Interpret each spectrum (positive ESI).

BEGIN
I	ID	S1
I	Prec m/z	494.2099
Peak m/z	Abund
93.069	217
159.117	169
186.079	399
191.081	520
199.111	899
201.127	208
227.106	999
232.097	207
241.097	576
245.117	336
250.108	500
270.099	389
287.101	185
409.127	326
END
Reads as calcium adduct ion (CaC17H39N2O10Na+). Observed at 5.7 min.

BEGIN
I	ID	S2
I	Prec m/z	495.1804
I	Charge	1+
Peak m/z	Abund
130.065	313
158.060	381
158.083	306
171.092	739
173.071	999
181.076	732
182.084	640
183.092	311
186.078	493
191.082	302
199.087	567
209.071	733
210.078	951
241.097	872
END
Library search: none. Tentative formulas, best first: C19H31N2O13+, score 0.18. Small ions: 130.065 C9H8N+. Often a marker: 130.065 (indole methylene); isomers are possible. Observed at 5.7 min.

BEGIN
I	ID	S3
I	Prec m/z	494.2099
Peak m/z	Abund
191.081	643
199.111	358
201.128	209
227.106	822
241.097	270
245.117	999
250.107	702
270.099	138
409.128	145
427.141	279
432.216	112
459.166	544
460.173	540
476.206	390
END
Reads as calcium adduct ion (CaC17H39N2O10Na+). Observed at 5.7 min.

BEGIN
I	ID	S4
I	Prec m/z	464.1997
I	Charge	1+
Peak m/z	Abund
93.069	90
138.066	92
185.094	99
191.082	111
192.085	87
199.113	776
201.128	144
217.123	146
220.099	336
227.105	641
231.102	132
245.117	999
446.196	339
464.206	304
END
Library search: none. No formula scored well. Small ions: 93.069 C7H9+. Observed at 5.7 min.

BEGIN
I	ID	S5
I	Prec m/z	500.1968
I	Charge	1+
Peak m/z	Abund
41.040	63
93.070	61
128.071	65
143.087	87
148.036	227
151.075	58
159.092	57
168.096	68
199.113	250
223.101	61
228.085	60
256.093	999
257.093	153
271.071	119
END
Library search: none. No formula scored well. Small ions: 128.071 C6H10NO2+, 93.070 C7H9+. Observed at 5.8 min.

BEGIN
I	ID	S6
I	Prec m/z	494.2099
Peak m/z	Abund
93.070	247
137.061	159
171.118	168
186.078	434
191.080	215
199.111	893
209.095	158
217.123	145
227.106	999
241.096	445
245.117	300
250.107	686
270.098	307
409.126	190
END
Reads as calcium adduct ion (CaC17H39N2O10Na+). Observed at 5.7 min.

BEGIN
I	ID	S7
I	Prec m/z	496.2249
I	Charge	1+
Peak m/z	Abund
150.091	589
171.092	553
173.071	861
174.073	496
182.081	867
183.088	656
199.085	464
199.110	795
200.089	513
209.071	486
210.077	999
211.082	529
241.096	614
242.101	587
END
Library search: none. No formula scored well. Observed at 5.7 min.

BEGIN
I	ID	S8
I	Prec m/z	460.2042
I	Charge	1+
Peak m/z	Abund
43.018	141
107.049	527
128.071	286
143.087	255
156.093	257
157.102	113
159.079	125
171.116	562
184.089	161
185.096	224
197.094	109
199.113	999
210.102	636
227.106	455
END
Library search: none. No formula scored well. Small ions: 171.116 C13H15+, 157.102 C12H13+, 128.071 C6H10NO2+, 43.018 C2H3O+. Observed at 5.8 min.

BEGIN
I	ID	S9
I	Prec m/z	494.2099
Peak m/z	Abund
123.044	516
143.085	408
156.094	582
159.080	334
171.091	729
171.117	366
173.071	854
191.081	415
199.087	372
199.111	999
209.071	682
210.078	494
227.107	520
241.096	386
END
Reads as calcium adduct ion (CaC14H38N4O12+). Observed at 5.7 min.

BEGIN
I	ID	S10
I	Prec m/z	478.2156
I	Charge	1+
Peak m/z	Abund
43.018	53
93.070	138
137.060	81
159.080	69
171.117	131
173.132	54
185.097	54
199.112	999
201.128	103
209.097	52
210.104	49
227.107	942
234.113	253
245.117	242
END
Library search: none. No formula scored well. Small ions: 173.132 C13H17+, 171.117 C13H15+, 93.070 C7H9+, 43.018 C2H3O+. Observed at 5.7 min.

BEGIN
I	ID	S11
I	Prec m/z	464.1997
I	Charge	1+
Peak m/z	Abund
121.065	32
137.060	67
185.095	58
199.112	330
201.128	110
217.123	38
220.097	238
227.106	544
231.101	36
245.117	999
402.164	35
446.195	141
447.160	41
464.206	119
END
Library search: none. Tentative formulas, best first: C26H30N3O3S+, score 0.37. Observed at 5.7 min.

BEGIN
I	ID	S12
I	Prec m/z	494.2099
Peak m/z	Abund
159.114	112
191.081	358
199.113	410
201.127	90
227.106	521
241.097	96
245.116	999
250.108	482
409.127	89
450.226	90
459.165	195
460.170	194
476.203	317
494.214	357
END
Reads as calcium adduct ion (CaC17H39N2O10Na+). Observed at 5.7 min.

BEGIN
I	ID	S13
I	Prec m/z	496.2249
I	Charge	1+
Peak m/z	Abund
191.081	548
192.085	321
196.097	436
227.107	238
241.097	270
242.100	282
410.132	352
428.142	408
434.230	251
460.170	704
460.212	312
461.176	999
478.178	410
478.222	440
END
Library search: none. No formula scored well. Observed at 5.6 min.

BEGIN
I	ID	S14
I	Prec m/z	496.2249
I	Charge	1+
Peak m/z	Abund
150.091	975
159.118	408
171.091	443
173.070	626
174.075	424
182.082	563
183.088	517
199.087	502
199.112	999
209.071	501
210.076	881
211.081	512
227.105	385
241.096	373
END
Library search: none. No formula scored well. Small ions: 171.091 C11H11N2+. Observed at 5.7 min.

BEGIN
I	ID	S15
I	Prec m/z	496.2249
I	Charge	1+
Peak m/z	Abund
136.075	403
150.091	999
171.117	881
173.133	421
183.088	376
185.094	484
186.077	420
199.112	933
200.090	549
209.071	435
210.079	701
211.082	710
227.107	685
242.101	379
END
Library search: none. No formula scored well. Small ions: 173.133 C13H17+, 171.117 C13H15+. Observed at 5.7 min.

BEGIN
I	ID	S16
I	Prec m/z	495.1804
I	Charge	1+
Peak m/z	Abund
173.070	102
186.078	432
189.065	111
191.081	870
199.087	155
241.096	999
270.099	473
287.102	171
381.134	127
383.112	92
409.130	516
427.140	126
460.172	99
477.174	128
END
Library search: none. Tentative formulas, best first: C26H25F2N4O4+, score 0.22. Observed at 5.7 min.

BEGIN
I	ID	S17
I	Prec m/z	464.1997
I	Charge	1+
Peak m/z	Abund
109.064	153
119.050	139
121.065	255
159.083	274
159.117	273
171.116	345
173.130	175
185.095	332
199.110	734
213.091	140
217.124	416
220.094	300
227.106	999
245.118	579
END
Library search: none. No formula scored well. Small ions: 171.116 C13H15+, 159.117 C12H15+. Observed at 5.7 min.

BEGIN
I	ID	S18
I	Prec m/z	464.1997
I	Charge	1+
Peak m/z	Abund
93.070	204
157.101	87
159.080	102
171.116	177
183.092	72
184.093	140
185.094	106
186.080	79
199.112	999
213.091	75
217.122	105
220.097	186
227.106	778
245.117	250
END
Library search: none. No formula scored well. Small ions: 171.116 C13H15+, 157.101 C12H13+, 93.070 C7H9+. Observed at 5.7 min.

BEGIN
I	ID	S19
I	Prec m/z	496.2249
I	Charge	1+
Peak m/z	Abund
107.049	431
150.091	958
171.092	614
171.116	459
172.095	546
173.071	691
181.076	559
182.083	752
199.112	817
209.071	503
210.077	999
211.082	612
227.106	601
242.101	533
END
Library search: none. No formula scored well. Small ions: 171.116 C13H15+, 150.091 C9H12NO+. Observed at 5.7 min.

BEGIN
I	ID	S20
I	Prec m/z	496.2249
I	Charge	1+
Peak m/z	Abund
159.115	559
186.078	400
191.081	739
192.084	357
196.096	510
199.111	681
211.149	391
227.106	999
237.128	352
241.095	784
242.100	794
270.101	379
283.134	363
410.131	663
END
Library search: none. Tentative formulas, best first: C27H34N3O4S+, score 0.14. Observed at 5.7 min.

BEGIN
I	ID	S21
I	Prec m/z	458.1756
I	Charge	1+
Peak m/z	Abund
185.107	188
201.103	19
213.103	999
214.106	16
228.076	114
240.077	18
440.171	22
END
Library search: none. Tentative formulas, best first: C19H28N3O10+, score 0.35. Observed at 5.6 min.

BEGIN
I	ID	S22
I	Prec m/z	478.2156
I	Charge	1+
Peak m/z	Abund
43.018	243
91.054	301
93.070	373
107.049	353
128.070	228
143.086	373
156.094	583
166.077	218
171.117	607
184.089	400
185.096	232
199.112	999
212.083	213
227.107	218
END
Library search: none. No formula scored well. Small ions: 171.117 C13H15+, 143.086 C11H11+, 93.070 C7H9+, 91.054 C7H7+, 43.018 C2H3O+. Often a marker: 91.054 (benzyl or tropylium); isomers are possible. Observed at 5.8 min.

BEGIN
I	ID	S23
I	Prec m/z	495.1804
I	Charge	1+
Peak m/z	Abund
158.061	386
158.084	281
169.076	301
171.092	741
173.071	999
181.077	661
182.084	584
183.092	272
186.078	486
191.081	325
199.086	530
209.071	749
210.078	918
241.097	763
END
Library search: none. Tentative formulas, best first: C19H31N2O13+, score 0.18. Observed at 5.6 min.

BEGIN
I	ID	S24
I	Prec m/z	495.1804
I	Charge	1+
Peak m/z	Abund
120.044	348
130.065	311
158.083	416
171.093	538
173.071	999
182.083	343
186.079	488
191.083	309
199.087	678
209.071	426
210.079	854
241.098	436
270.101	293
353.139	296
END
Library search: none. No formula scored well. Small ions: 130.065 C9H8N+. Often a marker: 130.065 (indole methylene); isomers are possible. Observed at 5.7 min.

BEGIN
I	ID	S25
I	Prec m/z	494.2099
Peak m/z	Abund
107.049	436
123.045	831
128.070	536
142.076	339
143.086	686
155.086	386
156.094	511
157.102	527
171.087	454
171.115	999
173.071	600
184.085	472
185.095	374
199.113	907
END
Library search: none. No formula scored well. Small ions: 157.102 C12H13+, 155.086 C12H11+, 143.086 C11H11+, 123.045 C7H7O2+. Observed at 5.7 min.

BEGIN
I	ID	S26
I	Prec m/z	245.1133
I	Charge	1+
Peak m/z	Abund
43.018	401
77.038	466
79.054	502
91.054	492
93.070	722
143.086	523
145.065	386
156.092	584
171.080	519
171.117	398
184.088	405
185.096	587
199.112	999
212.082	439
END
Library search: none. No formula scored well. Small ions: 93.070 C7H9+, 91.054 C7H7+, 79.054 C6H7+, 77.038 C6H5+, 43.018 C2H3O+. Often a marker: 91.054 (benzyl or tropylium); isomers are possible. Observed at 5.8 min.

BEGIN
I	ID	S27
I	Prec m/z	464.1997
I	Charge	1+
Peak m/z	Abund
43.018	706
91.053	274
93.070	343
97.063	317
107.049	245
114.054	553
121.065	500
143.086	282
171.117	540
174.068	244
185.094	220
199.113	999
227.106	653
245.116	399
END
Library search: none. Tentative formulas, best first: C26H30N3O3S+, score 0.27. Small ions: 171.117 C13H15+, 143.086 C11H11+, 121.065 C8H9O+, 114.054 C5H8NO2+, 107.049 C7H7O+, 93.070 C7H9+, 43.018 C2H3O+. Observed at 5.7 min.

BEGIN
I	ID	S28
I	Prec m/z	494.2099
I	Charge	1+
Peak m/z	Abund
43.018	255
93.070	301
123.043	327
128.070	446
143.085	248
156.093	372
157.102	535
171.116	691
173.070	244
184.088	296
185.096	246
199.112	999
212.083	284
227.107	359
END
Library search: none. No formula scored well. Small ions: 171.116 C13H15+, 157.102 C12H13+, 143.085 C11H11+, 93.070 C7H9+, 43.018 C2H3O+. Observed at 5.6 min.

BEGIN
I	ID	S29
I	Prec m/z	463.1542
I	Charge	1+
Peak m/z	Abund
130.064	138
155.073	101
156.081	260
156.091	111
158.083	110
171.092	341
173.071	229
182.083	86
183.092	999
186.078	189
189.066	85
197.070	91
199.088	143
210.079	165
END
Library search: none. No formula scored well. Small ions: 156.081 C11H10N+, 130.064 C9H8N+. Observed at 5.7 min.

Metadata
Organism or sample type: Penicillium atrosanguineum
Mass spectrometer: 6545 Q-TOF LC/MS
Preparation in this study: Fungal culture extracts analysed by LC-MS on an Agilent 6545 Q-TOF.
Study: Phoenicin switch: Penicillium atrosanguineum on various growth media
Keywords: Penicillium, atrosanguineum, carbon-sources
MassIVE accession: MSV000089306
